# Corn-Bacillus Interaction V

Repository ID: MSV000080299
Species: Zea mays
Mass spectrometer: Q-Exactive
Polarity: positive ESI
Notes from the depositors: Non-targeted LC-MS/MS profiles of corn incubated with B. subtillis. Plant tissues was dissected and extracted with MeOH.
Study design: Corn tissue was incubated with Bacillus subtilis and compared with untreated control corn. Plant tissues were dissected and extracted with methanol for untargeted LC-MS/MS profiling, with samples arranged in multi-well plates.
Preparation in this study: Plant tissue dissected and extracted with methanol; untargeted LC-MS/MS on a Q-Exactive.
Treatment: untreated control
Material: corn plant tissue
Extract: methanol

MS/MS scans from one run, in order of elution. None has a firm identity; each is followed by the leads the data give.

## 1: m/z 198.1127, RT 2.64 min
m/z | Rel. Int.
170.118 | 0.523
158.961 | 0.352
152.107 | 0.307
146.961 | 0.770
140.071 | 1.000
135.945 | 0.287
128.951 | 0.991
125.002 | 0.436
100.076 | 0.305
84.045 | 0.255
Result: Best ion formula, uncertain: C10H16NO3+. This spectrum alone may not be enough to confirm it. Some main peaks are unassigned, so the spectrum may be mixed.

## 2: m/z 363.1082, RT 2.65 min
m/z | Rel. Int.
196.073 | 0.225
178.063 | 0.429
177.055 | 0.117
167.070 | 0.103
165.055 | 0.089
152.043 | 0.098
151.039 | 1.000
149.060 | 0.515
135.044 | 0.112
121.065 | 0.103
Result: C18H19O8+; most likely C18H18O8 as [M+H]+. No structure assigned. (p = 0.88).
Peak formulas, by exact mass: 121.065 C8H9O+ | 135.044 C8H7O2+ | 149.060 C9H9O2+ | 151.039 C8H7O3+ | 165.055 C9H9O3+ | 167.070 C9H11O3+ | 177.055 C10H9O3+ | 178.063 C10H10O3+• | 196.073 C10H12O4+•
Possible structures for C18H18O8 [M+H]+ (probability): COc1cc(C(=O)C(CO)Oc2ccc(C(=O)O)cc2OC)ccc1O (in silico), p=18% | other, p=82%

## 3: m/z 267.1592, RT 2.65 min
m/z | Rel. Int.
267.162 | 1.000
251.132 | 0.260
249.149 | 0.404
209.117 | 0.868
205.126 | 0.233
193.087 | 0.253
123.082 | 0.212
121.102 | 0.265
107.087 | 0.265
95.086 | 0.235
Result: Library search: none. Tentative formulas, best first: C15H23O4+ (49% of fragment height). If C15H23O4+: assigned ions: 249.149 C15H21O3+, 209.117 C12H17O3+, 193.087 C11H13O3+, 121.102 C9H13+, 107.087 C8H11+, 95.086 C7H11+. Mass differences fit H2O to 249.149, C6H10O4 to 121.102.

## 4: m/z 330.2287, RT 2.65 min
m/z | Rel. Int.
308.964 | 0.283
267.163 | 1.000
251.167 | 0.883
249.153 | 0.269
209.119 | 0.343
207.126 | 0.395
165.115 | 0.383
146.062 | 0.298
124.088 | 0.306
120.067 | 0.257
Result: Best ion formula, uncertain: C17H32NO5+.

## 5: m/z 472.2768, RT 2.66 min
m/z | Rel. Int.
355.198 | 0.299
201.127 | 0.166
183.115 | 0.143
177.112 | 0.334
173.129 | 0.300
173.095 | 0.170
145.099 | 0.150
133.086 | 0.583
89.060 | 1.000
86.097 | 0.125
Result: C20H42NO11+; most likely C20H38O11 as [M+NH4]+. No structure assigned. (p = 0.77).
Peak formulas, by exact mass: 89.060 C4H9O2+ | 133.086 C6H13O3+ | 173.095 C12H13O+ | 177.112 C8H17O4+ | 201.127 C14H17O+ | 355.198 C15H31O9+

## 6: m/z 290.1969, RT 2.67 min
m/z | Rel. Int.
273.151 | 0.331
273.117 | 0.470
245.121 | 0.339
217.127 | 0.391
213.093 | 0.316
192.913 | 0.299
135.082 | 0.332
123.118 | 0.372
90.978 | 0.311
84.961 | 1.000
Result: Best ion formula, uncertain: C14H28NO5+. A better scan would help confirm this. Some main peaks are unassigned, so the spectrum may be mixed.

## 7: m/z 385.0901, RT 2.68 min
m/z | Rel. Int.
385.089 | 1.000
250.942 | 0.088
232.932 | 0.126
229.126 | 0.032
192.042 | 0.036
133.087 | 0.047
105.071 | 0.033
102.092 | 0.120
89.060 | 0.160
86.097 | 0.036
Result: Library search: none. No confident formula. By mass alone: 133.087 C6H13O3+, 105.071 C8H9+, 102.092 C5H12NO+, 89.060 C4H9O2+, 86.097 C5H12N+. Often a marker: 133.087 (polyethylene glycol unit), 89.060 (polyethylene glycol unit), 86.097 (leucine or isoleucine immonium); isomers are possible.

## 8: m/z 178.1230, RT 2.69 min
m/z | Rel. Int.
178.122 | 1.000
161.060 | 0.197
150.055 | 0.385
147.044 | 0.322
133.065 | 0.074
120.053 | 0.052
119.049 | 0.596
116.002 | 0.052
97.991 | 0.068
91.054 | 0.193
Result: Ion formula C11H16NO+; adduct and structure open.
